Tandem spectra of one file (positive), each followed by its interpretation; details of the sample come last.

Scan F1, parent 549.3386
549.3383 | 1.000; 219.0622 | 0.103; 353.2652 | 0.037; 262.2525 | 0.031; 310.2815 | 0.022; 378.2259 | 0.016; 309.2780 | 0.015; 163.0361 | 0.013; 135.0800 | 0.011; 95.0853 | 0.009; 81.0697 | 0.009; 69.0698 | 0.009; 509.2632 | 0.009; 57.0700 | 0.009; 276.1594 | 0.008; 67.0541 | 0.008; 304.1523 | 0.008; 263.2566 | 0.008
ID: Tentative composition C29H50NaO8+. Another ion of the same compound would help confirm this. (p = 0.85). Elutes at 8.5 min.
Annotated peaks: 57.0700 C4H9+ | 67.0541 C5H7+ | 69.0698 C5H9+ | 81.0697 C6H9+ | 95.0853 C7H11+ | 135.0800 C9H11O+ | 163.0361 C7H8NaO3+ | 219.0622 C10H12NaO4+ | 309.2780 C20H37O2+ | 353.2652 C19H38NaO4+ | 549.3383 C29H50NaO8+ precursor

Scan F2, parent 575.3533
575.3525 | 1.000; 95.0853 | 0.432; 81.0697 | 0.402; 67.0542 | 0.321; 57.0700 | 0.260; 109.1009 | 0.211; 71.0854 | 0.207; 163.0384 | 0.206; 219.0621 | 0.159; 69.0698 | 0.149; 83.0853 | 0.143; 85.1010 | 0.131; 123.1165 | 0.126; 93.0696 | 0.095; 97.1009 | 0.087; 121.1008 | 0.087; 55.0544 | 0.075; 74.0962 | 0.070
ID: Tentative composition C31H52NaO8+. Another ion of the same compound would help confirm this. (p = 0.81). Elutes at 8.5 min.
Annotated peaks: 55.0544 C4H7+ | 57.0700 C4H9+ | 67.0542 C5H7+ | 69.0698 C5H9+ | 71.0854 C5H11+ | 81.0697 C6H9+ | 83.0853 C6H11+ | 85.1010 C6H13+ | 93.0696 C7H9+ | 95.0853 C7H11+ | 97.1009 C7H13+ | 109.1009 C8H13+ | 123.1165 C9H15+ | 163.0384 C9H7O3+ | 219.0621 C10H12NaO4+ | 575.3525 C31H52NaO8+ precursor

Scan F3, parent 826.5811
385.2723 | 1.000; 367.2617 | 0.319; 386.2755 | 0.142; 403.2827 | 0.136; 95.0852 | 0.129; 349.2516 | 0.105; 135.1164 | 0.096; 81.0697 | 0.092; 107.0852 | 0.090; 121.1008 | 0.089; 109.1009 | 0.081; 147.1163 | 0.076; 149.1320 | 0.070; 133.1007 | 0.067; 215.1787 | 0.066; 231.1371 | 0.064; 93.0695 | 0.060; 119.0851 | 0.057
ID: Small ions: 149.1320 C11H17+, 147.1163 C11H15+, 135.1164 C10H15+, 133.1007 C10H13+, 119.0851 C9H11+, 109.1009 C8H13+, 107.0852 C8H11+, 95.0852 C7H11+, 93.0695 C7H9+, 81.0697 C6H9+. Elutes at 8.9 min.

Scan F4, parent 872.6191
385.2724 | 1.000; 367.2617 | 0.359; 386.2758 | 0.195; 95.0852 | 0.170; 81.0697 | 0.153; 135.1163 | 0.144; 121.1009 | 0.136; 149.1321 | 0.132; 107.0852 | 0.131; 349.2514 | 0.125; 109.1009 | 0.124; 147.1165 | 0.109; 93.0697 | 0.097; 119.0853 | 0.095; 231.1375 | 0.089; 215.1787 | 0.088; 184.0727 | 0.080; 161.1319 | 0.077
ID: Small ions: 161.1319 C12H17+, 149.1321 C11H17+, 147.1165 C11H15+, 135.1163 C10H15+, 119.0853 C9H11+, 109.1009 C8H13+, 107.0852 C8H11+, 95.0852 C7H11+, 93.0697 C7H9+, 81.0697 C6H9+. Elutes at 8.9 min.

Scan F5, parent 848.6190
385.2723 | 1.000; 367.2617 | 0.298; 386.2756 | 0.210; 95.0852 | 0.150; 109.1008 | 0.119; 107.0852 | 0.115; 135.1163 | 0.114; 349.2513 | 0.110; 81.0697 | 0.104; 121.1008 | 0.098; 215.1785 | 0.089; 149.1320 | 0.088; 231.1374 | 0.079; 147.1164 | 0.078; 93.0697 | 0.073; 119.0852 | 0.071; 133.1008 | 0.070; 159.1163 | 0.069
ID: Small ions: 159.1163 C12H15+, 149.1320 C11H17+, 147.1164 C11H15+, 135.1163 C10H15+, 133.1008 C10H13+, 119.0852 C9H11+, 109.1008 C8H13+, 107.0852 C8H11+, 95.0852 C7H11+, 93.0697 C7H9+, 81.0697 C6H9+. Elutes at 9.2 min.

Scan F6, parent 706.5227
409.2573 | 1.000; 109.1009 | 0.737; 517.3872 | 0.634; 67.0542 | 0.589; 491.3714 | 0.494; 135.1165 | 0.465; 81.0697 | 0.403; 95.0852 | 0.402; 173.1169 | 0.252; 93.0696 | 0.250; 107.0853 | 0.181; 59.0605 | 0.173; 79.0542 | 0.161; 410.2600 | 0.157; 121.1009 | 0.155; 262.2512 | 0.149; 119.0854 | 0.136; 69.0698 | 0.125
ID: Tentative composition C41H72NO8+. Elutes at 9.8 min.
Annotated peaks: 67.0542 C5H7+ | 69.0698 C5H9+ | 79.0542 C6H7+ | 81.0697 C6H9+ | 93.0696 C7H9+ | 95.0852 C7H11+ | 107.0853 C8H11+ | 109.1009 C8H13+ | 119.0854 C9H11+ | 135.1165 C10H15+ | 173.1169 C9H17O3+ | 262.2512 C18H32N+ | 409.2573 C23H37O6+ | 491.3714 C30H51O5+ | 517.3872 C32H53O5+

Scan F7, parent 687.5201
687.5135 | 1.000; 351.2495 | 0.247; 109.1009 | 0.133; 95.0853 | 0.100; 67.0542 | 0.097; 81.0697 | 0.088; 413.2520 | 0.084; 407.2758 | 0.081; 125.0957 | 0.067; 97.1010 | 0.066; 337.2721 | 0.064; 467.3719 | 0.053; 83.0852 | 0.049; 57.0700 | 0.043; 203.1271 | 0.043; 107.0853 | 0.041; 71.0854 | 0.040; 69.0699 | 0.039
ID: Tentative composition C38H72NO9+. The selected precursor is its M+1 isotope peak. (p = 0.64). Elutes at 10.0 min.

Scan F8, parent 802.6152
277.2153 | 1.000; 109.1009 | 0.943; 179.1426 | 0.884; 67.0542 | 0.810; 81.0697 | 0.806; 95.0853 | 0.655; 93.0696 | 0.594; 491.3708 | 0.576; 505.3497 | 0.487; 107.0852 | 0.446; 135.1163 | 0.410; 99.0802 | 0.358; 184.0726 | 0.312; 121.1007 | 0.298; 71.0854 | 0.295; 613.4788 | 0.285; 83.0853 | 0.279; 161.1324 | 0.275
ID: Small ions: 161.1324 C12H17+, 135.1163 C10H15+, 109.1009 C8H13+, 107.0852 C8H11+, 99.0802 C6H11O+, 95.0853 C7H11+, 93.0696 C7H9+, 83.0853 C6H11+, 81.0697 C6H9+, 71.0854 C5H11+, 67.0542 C5H7+. Elutes at 10.6 min.

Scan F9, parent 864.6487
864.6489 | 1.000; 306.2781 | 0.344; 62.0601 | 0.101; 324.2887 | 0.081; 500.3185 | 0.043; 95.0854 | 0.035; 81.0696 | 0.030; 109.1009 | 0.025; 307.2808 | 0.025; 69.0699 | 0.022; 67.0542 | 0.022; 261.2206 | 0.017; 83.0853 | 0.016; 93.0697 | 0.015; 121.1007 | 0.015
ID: A weak lead: HexCer 42:2;O4, C48H91NO10, [M+Na]+. Another ion of the same compound would help confirm this. (p = 0.62). Elutes at 10.9 min.
Annotated peaks: 62.0601 C2H8NO+ | 67.0542 C5H7+ | 69.0699 C5H9+ | 81.0696 C6H9+ | 83.0853 C6H11+ | 93.0697 C7H9+ | 95.0854 C7H11+ | 109.1009 C8H13+ | 261.2206 C18H29O+ | 306.2781 C20H36NO+ | 324.2887 C20H38NO2+ | 864.6489 C48H91NNaO10+ precursor

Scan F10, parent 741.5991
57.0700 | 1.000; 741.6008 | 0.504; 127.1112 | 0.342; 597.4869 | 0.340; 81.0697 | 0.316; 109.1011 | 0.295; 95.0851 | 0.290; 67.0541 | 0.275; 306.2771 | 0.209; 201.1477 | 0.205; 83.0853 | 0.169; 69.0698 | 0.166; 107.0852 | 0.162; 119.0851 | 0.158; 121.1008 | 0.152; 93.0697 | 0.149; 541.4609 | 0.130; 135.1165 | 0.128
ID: Formula candidates: C47H81O6+ 0.51. If right, neutral C47H80O6, [M+H]+. If C47H81O6+: fragment formulas: 597.4869 C39H65O4+, 541.4609 C36H61O3+, 201.1477 C11H21O3+, 135.1165 C10H15+, 127.1112 C8H15O+, 119.0851 C9H11+, 109.1011 C8H13+, 107.0852 C8H11+, 95.0851 C7H11+, 93.0697 C7H9+, 83.0853 C6H11+, 81.0697 C6H9+, 69.0698 C5H9+, 67.0541 C5H7+, 57.0700 C4H9+. Elutes at 11.6 min.

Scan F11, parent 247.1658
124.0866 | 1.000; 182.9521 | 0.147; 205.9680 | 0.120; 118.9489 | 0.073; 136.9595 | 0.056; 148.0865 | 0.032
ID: Ion formula C12H19N6+; adduct and structure open. This scan alone may not settle the call. (p = 0.95). Elutes at 12.1 min.
Annotated peaks: 124.0866 C6H10N3+

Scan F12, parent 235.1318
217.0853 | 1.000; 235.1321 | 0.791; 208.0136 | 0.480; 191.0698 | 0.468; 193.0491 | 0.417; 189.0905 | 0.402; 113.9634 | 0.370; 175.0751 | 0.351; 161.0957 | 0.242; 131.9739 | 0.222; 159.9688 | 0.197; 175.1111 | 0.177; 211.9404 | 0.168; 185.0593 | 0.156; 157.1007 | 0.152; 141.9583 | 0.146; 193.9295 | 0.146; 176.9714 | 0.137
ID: Tentative composition C14H19O3+. Elutes at 12.4 min.

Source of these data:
Species: Alternaria
Acquired on: Q Exactive
This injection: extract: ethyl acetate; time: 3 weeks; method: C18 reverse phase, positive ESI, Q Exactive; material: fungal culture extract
Title: Chemical and Genetic Fungal Diversity
